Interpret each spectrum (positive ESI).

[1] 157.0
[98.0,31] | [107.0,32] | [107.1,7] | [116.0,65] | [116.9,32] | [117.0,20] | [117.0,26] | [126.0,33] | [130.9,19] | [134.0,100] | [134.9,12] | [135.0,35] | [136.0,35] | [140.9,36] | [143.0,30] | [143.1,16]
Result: Reads as inorganic or metal-containing ion. Observed at 1295 s.

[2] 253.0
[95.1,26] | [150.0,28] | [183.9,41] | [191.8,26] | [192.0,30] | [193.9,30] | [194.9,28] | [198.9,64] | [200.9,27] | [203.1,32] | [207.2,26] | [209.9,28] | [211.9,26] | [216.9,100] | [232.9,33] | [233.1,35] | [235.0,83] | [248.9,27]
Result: Reads as inorganic or metal-containing ion. Observed at 1333 s.

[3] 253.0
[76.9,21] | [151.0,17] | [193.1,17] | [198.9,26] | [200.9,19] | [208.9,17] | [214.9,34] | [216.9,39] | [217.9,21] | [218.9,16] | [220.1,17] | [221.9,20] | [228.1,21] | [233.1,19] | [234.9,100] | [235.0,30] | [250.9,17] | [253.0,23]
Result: Reads as inorganic or metal-containing ion. Observed at 1335 s.

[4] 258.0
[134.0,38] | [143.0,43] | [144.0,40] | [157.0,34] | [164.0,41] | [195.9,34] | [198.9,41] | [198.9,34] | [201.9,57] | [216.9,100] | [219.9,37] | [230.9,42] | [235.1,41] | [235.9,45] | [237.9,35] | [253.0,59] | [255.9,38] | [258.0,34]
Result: Reads as inorganic or metal-containing ion. Observed at 1344 s.

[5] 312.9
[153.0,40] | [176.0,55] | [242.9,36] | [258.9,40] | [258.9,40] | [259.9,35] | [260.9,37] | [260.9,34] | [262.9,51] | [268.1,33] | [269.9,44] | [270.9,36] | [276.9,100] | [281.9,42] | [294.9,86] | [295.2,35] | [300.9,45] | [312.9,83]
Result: Reads as inorganic or metal-containing ion. Observed at 1362 s.

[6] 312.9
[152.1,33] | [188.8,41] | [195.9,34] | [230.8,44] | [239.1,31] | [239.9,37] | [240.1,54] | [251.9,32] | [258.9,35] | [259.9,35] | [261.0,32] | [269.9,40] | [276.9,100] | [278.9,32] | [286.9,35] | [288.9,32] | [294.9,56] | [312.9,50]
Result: Reads as inorganic or metal-containing ion. Observed at 1379 s.

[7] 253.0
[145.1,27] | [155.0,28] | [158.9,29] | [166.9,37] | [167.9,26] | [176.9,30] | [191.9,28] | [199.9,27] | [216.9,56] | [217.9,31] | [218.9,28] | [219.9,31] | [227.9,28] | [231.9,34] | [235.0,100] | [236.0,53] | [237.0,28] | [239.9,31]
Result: Reads as inorganic or metal-containing ion. Observed at 1450 s.

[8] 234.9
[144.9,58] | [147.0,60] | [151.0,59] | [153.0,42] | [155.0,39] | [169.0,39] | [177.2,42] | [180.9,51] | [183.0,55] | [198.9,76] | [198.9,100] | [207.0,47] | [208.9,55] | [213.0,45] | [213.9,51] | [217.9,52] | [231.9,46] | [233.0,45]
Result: Reads as inorganic or metal-containing ion. Observed at 1451 s.

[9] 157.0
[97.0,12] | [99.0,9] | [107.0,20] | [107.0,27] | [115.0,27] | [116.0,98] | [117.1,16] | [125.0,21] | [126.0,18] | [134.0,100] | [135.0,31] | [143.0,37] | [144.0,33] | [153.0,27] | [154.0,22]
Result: Reads as inorganic or metal-containing ion. Observed at 1452 s.

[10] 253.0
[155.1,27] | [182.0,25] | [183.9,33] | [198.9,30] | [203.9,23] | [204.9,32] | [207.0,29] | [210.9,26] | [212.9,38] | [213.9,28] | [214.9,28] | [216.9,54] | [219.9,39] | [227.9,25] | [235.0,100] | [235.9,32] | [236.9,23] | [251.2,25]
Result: Reads as inorganic or metal-containing ion. Observed at 1570 s.

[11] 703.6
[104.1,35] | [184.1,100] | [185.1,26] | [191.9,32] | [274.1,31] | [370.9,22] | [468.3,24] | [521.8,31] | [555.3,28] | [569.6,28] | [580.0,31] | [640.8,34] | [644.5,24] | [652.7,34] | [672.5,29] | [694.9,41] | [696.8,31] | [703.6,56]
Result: Tentative composition C39H80N2O6P+. Observed at 1624 s.

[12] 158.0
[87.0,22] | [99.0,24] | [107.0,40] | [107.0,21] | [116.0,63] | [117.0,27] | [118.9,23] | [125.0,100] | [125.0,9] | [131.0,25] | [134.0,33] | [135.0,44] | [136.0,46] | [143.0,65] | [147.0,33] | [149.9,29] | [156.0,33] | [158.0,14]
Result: Reads as inorganic or metal-containing ion. Observed at 1637 s.

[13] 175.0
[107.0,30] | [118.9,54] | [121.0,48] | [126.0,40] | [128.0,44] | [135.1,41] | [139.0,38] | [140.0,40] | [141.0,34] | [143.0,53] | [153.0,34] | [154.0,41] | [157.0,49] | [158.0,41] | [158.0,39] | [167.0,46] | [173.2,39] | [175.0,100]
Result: Reads as inorganic or metal-containing ion. Observed at 1661 s.

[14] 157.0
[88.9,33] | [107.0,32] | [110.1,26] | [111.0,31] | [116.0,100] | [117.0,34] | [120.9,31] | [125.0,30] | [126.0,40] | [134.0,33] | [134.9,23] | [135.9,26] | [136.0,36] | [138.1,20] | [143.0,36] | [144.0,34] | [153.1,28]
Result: Reads as inorganic or metal-containing ion. Observed at 1669 s.

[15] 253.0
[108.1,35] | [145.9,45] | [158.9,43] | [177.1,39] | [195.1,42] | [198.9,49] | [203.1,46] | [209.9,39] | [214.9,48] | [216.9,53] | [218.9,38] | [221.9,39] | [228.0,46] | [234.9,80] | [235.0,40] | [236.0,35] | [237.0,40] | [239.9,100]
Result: Reads as inorganic or metal-containing ion. Observed at 1675 s.

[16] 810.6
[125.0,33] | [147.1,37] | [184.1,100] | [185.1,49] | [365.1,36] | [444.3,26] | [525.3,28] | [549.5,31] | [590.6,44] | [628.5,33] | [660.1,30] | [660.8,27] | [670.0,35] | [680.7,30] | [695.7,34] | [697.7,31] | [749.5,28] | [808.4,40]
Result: Probably PC 38:4, C46H84NO8P, as [M+H]+. Observed at 1726 s.

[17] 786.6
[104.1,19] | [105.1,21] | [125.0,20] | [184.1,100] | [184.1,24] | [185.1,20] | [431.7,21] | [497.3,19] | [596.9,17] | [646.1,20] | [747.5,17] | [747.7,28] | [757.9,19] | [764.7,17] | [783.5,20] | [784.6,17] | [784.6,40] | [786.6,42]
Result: Tentative composition C44H85NO8P+. Observed at 1750 s.

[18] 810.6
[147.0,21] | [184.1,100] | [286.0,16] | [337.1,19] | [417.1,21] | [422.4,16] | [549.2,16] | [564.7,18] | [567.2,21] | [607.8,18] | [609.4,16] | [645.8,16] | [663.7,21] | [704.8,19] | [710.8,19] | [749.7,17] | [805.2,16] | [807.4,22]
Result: Probably PC 38:4, C46H84NO8P, as [M+H]+. Observed at 1755 s.

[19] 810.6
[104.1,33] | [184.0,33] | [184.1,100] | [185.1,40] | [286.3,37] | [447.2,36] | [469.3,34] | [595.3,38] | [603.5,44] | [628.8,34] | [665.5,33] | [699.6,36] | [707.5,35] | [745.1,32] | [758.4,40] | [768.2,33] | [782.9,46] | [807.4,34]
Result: Probably PC 38:4, C46H84NO8P, as [M+H]+. Observed at 1762 s.

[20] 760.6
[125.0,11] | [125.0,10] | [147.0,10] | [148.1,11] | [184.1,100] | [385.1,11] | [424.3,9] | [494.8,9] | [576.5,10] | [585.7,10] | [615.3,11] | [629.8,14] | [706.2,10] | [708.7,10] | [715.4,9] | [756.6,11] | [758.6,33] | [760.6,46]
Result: Probably PC 34:1, C42H82NO8P, as [M+H]+. Observed at 1766 s.

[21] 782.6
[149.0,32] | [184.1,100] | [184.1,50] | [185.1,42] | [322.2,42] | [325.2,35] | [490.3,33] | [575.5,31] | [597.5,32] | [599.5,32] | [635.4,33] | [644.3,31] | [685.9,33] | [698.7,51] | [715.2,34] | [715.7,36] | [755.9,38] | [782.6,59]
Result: Composition C42H82NNaO8P+; not identified further. This ion alone may not settle the call. Observed at 1774 s.

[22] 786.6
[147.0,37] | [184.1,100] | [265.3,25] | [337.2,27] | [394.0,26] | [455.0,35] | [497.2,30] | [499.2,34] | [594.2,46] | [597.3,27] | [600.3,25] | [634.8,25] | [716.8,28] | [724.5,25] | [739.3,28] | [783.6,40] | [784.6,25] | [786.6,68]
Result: Tentative composition C44H85NO8P+. A better scan would help confirm this. Observed at 1776 s.

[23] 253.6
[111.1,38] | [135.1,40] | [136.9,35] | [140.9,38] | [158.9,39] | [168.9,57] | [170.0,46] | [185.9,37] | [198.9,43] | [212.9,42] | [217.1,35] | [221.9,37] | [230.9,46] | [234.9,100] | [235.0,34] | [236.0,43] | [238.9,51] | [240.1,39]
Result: Reads as inorganic or metal-containing ion. Observed at 1791 s.

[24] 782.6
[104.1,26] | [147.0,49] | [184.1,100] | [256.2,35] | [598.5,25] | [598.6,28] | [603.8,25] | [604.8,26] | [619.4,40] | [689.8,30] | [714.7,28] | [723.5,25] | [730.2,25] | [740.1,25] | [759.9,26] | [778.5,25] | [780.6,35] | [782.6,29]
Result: Tentative composition C44H81NO8P+. Observed at 1805 s.

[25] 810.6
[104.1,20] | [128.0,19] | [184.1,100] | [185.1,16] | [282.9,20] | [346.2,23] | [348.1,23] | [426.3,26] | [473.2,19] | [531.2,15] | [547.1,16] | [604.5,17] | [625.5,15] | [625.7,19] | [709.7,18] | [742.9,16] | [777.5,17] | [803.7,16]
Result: Tentative composition C46H85NO8P+. Observed at 1872 s.

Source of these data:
Source: Mus musculus
Acquired on: maXis
Material: brain
Project: Autism MIA mouse model 20140808
MassIVE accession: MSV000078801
